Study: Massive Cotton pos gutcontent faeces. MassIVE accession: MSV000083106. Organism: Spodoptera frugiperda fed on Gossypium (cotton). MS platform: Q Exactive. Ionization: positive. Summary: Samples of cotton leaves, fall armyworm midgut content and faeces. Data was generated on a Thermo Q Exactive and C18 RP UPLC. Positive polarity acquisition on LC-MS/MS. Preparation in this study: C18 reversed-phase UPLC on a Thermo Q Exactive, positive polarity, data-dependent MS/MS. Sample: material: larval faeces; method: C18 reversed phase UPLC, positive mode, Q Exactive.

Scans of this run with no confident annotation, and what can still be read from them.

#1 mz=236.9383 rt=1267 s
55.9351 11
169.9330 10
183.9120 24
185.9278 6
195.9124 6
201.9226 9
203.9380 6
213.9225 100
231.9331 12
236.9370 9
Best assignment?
Reads as inorganic or metal-containing ion.

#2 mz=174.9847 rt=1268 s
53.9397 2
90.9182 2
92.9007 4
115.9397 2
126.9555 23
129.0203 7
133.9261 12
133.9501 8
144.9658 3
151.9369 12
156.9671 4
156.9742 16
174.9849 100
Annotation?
Reads as inorganic or metal-containing ion.

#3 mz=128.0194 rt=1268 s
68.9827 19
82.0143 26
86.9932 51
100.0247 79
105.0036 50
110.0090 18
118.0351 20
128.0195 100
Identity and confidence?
Likely magnesium adduct ion: MgC3H6NO3+.

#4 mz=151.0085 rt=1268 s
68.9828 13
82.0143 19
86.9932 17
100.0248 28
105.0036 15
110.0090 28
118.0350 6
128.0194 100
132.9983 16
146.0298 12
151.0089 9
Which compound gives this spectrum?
Likely magnesium adduct ion: MgC3H6NO3Na+.

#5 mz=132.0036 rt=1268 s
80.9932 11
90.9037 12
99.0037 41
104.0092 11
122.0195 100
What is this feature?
Likely magnesium adduct ion: MgC4H5O2Na+.

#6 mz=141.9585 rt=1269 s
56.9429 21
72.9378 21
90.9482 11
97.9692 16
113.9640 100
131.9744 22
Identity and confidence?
Reads as inorganic or metal-containing ion.

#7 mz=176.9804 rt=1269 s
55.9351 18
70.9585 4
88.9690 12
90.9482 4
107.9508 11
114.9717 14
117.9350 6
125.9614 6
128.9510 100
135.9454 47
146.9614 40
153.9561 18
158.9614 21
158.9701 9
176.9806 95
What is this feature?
Reads as inorganic or metal-containing ion.

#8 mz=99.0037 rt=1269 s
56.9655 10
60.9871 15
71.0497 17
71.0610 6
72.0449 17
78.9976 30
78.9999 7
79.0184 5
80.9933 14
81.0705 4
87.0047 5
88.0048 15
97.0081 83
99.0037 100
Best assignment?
Precursor loses H2O to 80.9933, HF to 78.9976. No formula scored well. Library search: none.

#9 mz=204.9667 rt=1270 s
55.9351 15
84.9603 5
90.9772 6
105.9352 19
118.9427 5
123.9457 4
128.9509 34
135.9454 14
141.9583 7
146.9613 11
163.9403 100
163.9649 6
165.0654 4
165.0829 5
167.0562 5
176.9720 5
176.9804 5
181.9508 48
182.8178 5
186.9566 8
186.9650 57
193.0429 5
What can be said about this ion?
Reads as inorganic or metal-containing ion.

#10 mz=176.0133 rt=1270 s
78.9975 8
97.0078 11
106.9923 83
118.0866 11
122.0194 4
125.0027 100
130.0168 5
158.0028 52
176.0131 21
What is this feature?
Precursor loses H2O to 158.0028. No formula scored well. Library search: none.

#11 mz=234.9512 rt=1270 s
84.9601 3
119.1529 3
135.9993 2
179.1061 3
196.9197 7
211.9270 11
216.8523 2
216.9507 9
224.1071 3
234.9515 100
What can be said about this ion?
Reads as inorganic or metal-containing ion.

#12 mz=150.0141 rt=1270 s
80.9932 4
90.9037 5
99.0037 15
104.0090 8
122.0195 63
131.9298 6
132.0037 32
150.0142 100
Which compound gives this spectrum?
Precursor loses H2O to 132.0037, CO to 122.0195, CH2O2 to 104.0090. No formula scored well. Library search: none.

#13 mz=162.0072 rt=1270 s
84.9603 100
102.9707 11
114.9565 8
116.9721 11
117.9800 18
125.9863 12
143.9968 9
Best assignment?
Reads as inorganic or metal-containing ion.

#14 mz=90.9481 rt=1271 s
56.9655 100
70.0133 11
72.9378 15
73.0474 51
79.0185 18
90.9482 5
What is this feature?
Precursor loses H2O to 72.9378. No formula scored well. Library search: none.

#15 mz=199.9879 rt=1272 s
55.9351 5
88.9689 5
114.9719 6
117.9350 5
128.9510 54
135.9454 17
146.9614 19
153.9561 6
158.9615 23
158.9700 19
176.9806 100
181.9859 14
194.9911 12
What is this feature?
Reads as inorganic or metal-containing ion.

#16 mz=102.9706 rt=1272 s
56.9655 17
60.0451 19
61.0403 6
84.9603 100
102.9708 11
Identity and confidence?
Likely calcium adduct ion: CaC2H2NNa+.

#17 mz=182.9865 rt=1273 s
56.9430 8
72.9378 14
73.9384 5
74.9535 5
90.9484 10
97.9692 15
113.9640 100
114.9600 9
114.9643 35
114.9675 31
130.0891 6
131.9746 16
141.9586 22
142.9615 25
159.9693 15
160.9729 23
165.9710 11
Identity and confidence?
Reads as inorganic or metal-containing ion.

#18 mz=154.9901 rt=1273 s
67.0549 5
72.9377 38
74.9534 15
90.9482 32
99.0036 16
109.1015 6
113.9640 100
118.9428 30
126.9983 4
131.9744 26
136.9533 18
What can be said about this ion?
Reads as inorganic or metal-containing ion.

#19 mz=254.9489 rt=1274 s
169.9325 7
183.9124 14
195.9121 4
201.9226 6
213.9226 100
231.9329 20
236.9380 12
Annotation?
Reads as inorganic or metal-containing ion.

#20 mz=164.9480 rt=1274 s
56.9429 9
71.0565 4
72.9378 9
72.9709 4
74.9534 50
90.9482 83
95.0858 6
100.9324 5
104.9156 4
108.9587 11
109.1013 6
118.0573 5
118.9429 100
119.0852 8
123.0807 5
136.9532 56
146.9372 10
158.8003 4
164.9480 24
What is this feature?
Reads as inorganic or metal-containing ion.

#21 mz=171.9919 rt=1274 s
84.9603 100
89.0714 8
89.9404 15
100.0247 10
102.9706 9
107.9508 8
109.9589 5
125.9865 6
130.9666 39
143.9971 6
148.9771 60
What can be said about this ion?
Reads as inorganic or metal-containing ion.

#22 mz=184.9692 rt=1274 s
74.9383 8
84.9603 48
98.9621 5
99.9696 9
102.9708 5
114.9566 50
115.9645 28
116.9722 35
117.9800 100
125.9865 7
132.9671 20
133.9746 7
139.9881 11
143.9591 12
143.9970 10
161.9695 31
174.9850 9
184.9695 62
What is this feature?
Reads as inorganic or metal-containing ion.
